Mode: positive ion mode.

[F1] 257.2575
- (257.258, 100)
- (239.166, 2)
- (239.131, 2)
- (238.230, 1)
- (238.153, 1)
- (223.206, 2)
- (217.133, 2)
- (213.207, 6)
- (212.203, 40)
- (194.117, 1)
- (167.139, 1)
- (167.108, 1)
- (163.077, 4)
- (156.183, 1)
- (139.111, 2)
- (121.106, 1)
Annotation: Ion formula C15H33N2O+; adduct and structure open. A better scan would help confirm this. Observed at 242 s.

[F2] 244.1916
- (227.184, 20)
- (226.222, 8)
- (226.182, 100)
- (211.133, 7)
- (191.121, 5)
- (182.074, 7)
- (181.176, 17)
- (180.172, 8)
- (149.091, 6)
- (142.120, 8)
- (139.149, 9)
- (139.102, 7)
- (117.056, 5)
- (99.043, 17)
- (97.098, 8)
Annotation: Ion formula C13H26NO3+; adduct and structure open. A better scan would help confirm this. Observed at 244 s.

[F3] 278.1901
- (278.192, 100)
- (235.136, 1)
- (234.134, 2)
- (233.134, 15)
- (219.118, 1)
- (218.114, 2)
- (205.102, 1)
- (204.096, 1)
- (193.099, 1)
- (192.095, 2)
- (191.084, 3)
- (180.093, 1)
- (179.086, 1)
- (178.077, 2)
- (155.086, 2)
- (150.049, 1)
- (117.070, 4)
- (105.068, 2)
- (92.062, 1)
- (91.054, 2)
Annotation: Mass differences fit C2H7N to 233.134. By mass alone: 155.086 C12H11+, 117.070 C9H9+, 91.054 C7H7+. Formula: undetermined. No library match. Observed at 244 s.

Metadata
Source: Homo sapiens
Acquired on: maXis
Preparation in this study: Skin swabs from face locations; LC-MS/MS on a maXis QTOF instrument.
Treatment: Colgate facial cleanser
Time: day 14, 24 hours after use
Material: facial skin swab
Study: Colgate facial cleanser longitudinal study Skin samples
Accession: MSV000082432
